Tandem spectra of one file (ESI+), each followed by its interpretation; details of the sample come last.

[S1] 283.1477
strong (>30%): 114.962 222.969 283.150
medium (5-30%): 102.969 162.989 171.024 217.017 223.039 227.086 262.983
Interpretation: C12H28O3PS+; most likely C12H27O3PS as [M+H]+. No structure assigned. Retention time: 17.0 min.
Chance of each structure for C12H27O3PS [M+H]+: CCCCOP(=S)(OCCCC)OCCCC, p=0.20; not listed, p=0.80
Peak assignments: m/z 114.962 H4O3PS+; m/z 171.024 C4H12O3PS+; m/z 227.086 C8H20O3PS+; m/z 283.150 C12H28O3PS+ precursor

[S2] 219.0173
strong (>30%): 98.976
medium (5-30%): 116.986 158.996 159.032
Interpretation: Likely metal adduct ion. Retention time: 18.2 min.

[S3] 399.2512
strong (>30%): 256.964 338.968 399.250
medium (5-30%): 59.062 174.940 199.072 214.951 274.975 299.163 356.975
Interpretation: Tentative composition C18H40O7P+. This spectrum alone may not be enough to confirm it. Some main peaks are unassigned, so the spectrum may be mixed. Retention time: 18.6 min.

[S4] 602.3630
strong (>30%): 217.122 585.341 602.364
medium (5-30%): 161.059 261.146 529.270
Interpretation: Ranked ion formulas (unconfirmed): C29H52N3O10+ 0.11. Precursor loses NH3 to 585.341. Retention time: 19.2 min.

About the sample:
Organism or sample type: Mus musculus
Run details: material: Retina; genotype: db/db diabetic; method: positive ion mode; health: diabetic
Title: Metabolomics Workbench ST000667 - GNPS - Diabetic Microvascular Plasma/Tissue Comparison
